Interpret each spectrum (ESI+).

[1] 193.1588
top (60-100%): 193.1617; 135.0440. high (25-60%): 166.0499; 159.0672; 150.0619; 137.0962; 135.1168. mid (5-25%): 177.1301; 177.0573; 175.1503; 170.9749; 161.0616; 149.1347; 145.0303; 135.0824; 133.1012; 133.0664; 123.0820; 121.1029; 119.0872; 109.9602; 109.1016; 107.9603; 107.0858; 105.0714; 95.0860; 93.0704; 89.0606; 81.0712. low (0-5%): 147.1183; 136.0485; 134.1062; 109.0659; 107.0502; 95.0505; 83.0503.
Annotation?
Losses from the precursor: C4H8 to 137.0962. Fragments with one fitting formula: 135.1168 C10H15+, 133.1012 C10H13+, 109.1016 C8H13+, 107.0858 C8H11+, 95.0860 C7H11+, 93.0704 C7H9+. Formula: undetermined. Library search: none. It comes off at 162 s.

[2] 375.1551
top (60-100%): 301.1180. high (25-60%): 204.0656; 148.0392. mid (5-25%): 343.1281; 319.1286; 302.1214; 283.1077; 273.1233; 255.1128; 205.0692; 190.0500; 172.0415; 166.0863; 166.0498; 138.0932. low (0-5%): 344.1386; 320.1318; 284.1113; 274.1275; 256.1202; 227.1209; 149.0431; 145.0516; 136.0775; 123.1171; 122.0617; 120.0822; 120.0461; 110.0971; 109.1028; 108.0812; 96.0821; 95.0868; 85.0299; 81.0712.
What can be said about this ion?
C19H23N2O6+; most likely C19H22N2O6 as [M+H]+. No structure assigned. It comes off at 160 s.
Peaks:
- 283.1077 C16H15N2O3+
- 255.1128 C15H15N2O2+
- 204.0656 C11H10NO3+
- 190.0500 C10H8NO3+
- 166.0863 C9H12NO2+
- 166.0498 C8H8NO3+
- 148.0392 C8H6NO2+
- 123.1171 C9H15+
- 110.0971 C7H12N+
- 108.0812 C7H10N+

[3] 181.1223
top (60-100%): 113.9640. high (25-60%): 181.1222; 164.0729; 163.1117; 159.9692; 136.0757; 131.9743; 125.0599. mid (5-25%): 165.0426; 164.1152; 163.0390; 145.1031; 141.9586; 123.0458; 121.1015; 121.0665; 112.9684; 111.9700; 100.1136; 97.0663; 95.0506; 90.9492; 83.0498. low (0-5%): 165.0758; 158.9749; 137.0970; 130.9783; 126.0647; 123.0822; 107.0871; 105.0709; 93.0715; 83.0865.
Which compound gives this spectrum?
Composition C11H17O2+; not identified further. This scan alone may not settle the call. Much of the strong signal is not assigned to this ion. It comes off at 136 s.

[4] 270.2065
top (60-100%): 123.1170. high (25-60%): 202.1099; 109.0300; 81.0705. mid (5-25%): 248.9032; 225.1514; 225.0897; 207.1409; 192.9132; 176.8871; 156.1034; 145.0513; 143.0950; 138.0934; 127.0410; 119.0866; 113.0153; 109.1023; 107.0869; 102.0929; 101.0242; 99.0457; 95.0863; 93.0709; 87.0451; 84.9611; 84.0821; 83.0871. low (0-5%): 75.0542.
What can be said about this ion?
Ion formula probably C15H28NO3+. It comes off at 162 s.
Peaks:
- 156.1034 C8H14NO2+
- 123.1170 C9H15+
- 119.0866 C9H11+
- 109.1023 C8H13+
- 107.0869 C8H11+
- 101.0242 C4H5O3+
- 95.0863 C7H11+
- 93.0709 C7H9+
- 87.0451 C4H7O2+
- 81.0705 C6H9+

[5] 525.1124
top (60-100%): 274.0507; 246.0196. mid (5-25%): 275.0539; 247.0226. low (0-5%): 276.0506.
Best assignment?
Ion formula probably C24H26N2NaO6S2+. It comes off at 152 s.

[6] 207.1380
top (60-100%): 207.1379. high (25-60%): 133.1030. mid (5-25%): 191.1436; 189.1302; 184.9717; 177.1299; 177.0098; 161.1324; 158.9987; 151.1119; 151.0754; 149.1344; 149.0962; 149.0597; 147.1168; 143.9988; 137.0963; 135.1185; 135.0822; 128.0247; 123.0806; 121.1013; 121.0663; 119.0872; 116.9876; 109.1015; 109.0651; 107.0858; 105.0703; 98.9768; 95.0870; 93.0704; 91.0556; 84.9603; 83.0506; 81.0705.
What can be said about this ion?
Composition C13H19O2+; not identified further. It comes off at 163 s.

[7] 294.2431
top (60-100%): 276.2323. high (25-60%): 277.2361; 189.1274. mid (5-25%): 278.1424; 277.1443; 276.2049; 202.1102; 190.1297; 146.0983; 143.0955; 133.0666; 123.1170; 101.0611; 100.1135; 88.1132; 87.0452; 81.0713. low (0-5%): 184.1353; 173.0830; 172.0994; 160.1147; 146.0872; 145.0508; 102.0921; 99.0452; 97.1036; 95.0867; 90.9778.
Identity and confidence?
C18H32NO2+; most likely C18H31NO2 as [M+H]+. No structure assigned. It comes off at 175 s.

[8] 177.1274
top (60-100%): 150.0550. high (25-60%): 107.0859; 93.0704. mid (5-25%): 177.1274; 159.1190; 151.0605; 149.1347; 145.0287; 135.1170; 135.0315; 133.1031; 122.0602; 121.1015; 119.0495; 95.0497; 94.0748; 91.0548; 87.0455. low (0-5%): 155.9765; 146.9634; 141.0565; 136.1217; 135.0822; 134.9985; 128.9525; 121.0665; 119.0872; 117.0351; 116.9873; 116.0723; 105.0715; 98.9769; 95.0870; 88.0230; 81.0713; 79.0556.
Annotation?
Composition C12H17O+; not identified further. It comes off at 148 s.
Peaks:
- 177.1274 precursor
- 135.1170 C10H15+
- 121.1015 C9H13+
- 119.0495 C8H7O+
- 107.0859 C8H11+
- 95.0497 C6H7O+
- 93.0704 C7H9+
- 91.0548 C7H7+

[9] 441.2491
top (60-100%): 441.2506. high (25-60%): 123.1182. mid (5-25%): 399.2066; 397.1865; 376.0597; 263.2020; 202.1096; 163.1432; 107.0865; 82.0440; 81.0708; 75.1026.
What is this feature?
Fragments with one fitting formula: 107.0865 C8H11+, 81.0708 C6H9+. Formula: undetermined. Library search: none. It comes off at 174 s.

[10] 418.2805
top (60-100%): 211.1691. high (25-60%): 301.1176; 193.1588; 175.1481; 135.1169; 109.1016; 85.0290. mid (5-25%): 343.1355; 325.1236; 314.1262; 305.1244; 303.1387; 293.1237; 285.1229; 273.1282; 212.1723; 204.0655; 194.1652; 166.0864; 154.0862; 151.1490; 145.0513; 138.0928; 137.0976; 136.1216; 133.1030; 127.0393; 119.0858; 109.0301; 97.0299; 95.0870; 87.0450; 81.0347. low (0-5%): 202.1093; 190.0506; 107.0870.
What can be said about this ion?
Ion formula probably C21H40NO7+. It comes off at 162 s.
Peaks:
- 204.0655 C11H10NO3+
- 193.1588 C13H21O+
- 190.0506 C10H8NO3+
- 175.1481 C13H19+
- 166.0864 C9H12NO2+
- 154.0862 C8H12NO2+
- 151.1490 C11H19+
- 137.0976 C9H13O+
- 135.1169 C10H15+
- 127.0393 C6H7O3+
- 119.0858 C9H11+
- 109.1016 C8H13+
- 87.0450 C4H7O2+
- 85.0290 C4H5O2+
- 81.0347 C5H5O+

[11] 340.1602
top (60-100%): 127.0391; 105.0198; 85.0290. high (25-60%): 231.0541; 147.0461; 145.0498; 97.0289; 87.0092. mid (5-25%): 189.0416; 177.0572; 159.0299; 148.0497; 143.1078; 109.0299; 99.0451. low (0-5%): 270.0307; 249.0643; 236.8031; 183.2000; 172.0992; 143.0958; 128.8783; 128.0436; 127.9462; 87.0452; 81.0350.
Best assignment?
C13H26NO9+; most likely C13H22O9 as [M+NH4]+. No structure assigned. This scan alone may not settle the call. It comes off at 127 s.
Peaks:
- 159.0299 C6H7O5+
- 145.0498 C6H9O4+
- 143.1078 C8H15O2+
- 127.0391 C6H7O3+
- 99.0451 C5H7O2+
- 97.0289 C5H5O2+
- 87.0452 C4H7O2+
- 85.0290 C4H5O2+

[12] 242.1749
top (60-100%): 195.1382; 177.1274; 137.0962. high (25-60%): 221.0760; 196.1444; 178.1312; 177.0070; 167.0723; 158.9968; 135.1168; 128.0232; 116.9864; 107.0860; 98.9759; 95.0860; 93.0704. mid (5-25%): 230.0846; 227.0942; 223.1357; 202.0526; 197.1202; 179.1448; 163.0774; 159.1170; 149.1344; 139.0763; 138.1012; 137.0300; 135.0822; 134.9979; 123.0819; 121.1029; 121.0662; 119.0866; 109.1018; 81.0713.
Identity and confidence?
C13H24NO3+; most likely C13H20O3 as [M+NH4]+. No structure assigned. Much of the strong signal is not assigned to this ion. It comes off at 147 s.

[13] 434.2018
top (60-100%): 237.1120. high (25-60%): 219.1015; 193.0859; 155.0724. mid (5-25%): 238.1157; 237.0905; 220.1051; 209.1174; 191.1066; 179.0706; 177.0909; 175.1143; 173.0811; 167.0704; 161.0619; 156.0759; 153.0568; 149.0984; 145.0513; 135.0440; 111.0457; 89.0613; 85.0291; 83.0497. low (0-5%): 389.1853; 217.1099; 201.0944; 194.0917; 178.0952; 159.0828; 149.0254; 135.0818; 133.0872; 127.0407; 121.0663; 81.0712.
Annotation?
C19H32NO10+; most likely C19H28O10 as [M+NH4]+. No structure assigned. It comes off at 127 s.
Peaks:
- 219.1015 C13H15O3+
- 209.1174 C12H17O3+
- 193.0859 C11H13O3+
- 191.1066 C12H15O2+
- 179.0706 C10H11O3+
- 177.0909 C11H13O2+
- 173.0811 C8H13O4+
- 167.0704 C9H11O3+
- 135.0440 C8H7O2+
- 133.0872 C6H13O3+
- 85.0291 C4H5O2+
- 83.0497 C5H7O+

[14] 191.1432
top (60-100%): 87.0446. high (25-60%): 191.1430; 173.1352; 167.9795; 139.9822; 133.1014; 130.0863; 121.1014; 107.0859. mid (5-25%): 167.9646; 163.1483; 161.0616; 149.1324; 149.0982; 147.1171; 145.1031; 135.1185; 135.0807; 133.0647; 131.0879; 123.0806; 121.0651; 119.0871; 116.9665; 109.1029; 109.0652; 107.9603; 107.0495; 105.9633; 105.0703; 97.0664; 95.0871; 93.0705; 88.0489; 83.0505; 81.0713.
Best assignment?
Composition C13H19O+; not identified further. This scan alone may not settle the call. Much of the strong signal is not assigned to this ion. It comes off at 148 s.

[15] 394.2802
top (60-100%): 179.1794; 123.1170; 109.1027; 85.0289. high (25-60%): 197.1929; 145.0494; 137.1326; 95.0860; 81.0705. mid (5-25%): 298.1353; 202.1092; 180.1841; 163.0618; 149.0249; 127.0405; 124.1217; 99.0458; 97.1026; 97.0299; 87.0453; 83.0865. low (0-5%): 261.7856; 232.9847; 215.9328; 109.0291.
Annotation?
C19H40NO7+; most likely C19H36O7 as [M+NH4]+. No structure assigned. It comes off at 160 s.
Ranked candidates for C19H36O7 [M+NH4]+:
- CC(CCC1C(C)CC(O)CC1(C)C)OC1OC(CO)C(O)C(O)C1O: 0.15
- CCCCCCCCCCCC(=O)OCC1OC(OC)C(O)C(O)C1O: 0.09
- CC(O)CCC1C(C)CC(OC2OC(CO)C(O)C(O)C2O)CC1(C)C: 0.08
- none of these: 0.68
Peaks:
- 179.1794 C13H23+
- 149.0249 C8H5O3+
- 145.0494 C6H9O4+
- 137.1326 C10H17+
- 123.1170 C9H15+
- 109.0291 C6H5O2+
- 95.0860 C7H11+
- 87.0453 C4H7O2+
- 85.0289 C4H5O2+
- 83.0865 C6H11+
- 81.0705 C6H9+

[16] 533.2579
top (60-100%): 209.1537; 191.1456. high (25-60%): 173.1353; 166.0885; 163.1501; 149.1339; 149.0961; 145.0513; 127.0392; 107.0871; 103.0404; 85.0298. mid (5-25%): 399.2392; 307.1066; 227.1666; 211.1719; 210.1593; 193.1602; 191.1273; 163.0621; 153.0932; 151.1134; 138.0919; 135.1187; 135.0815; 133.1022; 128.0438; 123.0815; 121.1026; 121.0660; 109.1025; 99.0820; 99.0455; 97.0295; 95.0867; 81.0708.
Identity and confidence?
Losses from the precursor: C12H20O10 to 209.1537. Fragments with one fitting formula: 145.0513 C7H5N4+, 138.0919 C8H12NO+, 135.0815 C9H11O+, 133.1022 C10H13+, 123.0815 C8H11O+, 81.0708 C6H9+. Formula: undetermined. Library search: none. It comes off at 161 s.

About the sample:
Sample origin: Zea mays
Instrument: Q-Exactive
Health: healthy
Method: Q-Exactive LC-MS/MS
Study: 3D-Maize I
Keywords: Maize, Metabolomics, LC-MS/MS
Accession: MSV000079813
